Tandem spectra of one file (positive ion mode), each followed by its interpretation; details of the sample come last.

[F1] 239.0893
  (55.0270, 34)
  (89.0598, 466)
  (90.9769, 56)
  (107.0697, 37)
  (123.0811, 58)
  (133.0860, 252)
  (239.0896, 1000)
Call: Tentative composition C10H16NaO5+. The call may need more than this one scan. Eluted at 210 s.
Fragment ions: m/z 89.0598 C4H9O2+; m/z 107.0697 C4H11O3+; m/z 123.0811 C8H11O+; m/z 133.0860 C6H13O3+; m/z 239.0896 C10H16NaO5+ (precursor)

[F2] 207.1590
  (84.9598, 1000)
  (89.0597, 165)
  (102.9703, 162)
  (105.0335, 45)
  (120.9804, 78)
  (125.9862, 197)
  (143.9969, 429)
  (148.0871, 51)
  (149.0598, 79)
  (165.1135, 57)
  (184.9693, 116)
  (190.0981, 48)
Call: Tentative composition C10H23O4+. The call may need more than this one scan. Some main peaks are unassigned, so the spectrum may be mixed. Eluted at 220 s.

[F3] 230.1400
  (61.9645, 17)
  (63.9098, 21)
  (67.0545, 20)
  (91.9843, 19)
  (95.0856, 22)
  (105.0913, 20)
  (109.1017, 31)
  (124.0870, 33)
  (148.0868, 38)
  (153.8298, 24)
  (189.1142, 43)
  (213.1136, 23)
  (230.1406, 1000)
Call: Tentative composition C12H16N5+. Eluted at 225 s.
Fragment ions: m/z 67.0545 C5H7+; m/z 95.0856 C7H11+; m/z 109.1017 C8H13+; m/z 124.0870 C6H10N3+; m/z 148.0868 C8H10N3+; m/z 189.1142 C10H13N4+; m/z 213.1136 C12H13N4+; m/z 230.1406 C12H16N5+ (precursor)

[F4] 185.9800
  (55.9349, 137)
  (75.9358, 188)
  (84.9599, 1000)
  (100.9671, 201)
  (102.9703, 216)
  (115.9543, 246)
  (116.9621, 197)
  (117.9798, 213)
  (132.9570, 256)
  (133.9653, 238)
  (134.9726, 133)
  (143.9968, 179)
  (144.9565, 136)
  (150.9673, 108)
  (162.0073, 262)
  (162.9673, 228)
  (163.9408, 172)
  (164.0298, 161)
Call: Reads as inorganic or metal-containing ion. Eluted at 227 s.

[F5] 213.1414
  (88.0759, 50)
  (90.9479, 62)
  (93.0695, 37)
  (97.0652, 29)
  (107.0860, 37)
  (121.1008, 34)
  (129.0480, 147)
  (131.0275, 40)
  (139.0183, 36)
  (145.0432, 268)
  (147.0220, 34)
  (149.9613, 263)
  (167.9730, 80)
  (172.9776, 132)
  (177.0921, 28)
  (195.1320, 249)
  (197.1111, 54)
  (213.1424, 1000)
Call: Precursor loses H2O to 195.1320. No confident formula. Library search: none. Eluted at 228 s.

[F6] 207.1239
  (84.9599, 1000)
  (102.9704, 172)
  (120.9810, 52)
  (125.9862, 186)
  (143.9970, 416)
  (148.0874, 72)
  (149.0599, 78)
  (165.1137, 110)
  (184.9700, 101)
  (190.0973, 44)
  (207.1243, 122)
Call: Tentative composition C10H15N4O+. The call may need more than this one scan. Some main peaks are unassigned, so the spectrum may be mixed. Eluted at 228 s.

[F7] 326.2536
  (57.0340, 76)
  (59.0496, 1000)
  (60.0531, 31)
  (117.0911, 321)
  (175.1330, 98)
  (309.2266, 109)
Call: Likely PPG (5), CC(O)COC(C)COC(C)COC(C)COC(C)CO (C15H32O6, [M+NH4]+). Class: Organooxygen compounds. Eluted at 233 s.
Ranked candidates for C15H32O6 [M+NH4]+: PPG (5), CC(O)COC(C)COC(C)COC(C)COC(C)CO, p=0.71; OCCCOCCCOCCCOCCCOCCCO, p=0.09; CC(O)COCC(C)OC(C)COCC(C)OC(C)CO, p=0.03; something else, p=0.17
Fragment ions: m/z 57.0340 C3H5O+; m/z 59.0496 C3H7O+; m/z 117.0911 C6H13O2+; m/z 175.1330 C9H19O3+; m/z 309.2266 C15H33O6+

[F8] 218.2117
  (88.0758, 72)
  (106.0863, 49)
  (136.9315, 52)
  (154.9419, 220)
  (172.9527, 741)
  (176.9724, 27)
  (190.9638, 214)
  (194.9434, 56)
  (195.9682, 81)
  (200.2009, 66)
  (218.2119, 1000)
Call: Ion formula C12H28NO2+; adduct and structure open. Some main peaks are unassigned, so the spectrum may be mixed. Eluted at 233 s.

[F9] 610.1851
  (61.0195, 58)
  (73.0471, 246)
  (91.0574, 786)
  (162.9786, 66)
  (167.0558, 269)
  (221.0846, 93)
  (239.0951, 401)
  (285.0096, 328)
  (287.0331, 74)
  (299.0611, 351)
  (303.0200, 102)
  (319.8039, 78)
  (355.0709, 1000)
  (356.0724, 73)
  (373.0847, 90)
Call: Reads as siloxane background ion. Eluted at 234 s.

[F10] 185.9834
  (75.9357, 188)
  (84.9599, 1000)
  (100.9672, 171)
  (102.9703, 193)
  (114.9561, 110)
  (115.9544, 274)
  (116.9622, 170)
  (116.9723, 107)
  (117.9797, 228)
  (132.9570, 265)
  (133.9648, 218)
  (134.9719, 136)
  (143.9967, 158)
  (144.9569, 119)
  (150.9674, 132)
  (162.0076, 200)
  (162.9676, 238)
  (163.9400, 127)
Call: Reads as inorganic or metal-containing ion. Eluted at 238 s.

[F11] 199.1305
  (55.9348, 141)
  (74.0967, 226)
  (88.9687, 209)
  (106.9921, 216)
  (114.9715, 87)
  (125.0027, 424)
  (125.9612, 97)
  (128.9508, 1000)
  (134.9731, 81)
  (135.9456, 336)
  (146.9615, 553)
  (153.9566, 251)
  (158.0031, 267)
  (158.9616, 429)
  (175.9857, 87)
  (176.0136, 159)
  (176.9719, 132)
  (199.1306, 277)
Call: No confident formula. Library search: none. Eluted at 240 s.

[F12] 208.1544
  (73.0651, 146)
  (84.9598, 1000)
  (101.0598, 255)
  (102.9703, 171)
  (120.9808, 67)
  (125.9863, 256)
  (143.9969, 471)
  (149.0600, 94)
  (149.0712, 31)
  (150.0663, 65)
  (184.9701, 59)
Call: Tentative composition C9H22NO4+. Another ion of the same compound would help confirm this. Some main peaks are unassigned, so the spectrum may be mixed. Eluted at 242 s.

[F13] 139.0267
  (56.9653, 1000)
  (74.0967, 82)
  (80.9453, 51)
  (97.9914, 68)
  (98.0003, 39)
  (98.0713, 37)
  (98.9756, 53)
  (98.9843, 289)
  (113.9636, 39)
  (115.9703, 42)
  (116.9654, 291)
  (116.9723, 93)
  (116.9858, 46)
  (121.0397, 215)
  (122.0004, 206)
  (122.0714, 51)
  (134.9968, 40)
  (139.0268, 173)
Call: Precursor loses NH3 to 122.0004. No confident formula. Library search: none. Eluted at 245 s.

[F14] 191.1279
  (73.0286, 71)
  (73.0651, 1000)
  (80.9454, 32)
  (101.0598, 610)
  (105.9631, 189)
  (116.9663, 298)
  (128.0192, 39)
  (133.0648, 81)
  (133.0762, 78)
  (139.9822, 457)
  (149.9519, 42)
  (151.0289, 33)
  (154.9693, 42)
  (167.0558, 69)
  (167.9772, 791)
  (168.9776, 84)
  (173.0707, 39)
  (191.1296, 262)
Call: Ion C9H19O4+, likely [M+H]+ of C9H18O4; structure open. Eluted at 248 s.

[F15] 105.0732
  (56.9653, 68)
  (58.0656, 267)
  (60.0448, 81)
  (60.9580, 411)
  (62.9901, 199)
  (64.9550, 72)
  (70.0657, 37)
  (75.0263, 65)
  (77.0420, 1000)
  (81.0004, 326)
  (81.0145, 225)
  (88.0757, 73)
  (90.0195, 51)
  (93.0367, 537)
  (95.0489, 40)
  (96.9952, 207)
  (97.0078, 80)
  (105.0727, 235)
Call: Tentative composition C5H13S+. Possibly formed in the source. Some main peaks are unassigned, so the spectrum may be mixed. Eluted at 249 s.

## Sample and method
Mass spectrometer: Q-Exactive plus
Run details: run type: blank
Study: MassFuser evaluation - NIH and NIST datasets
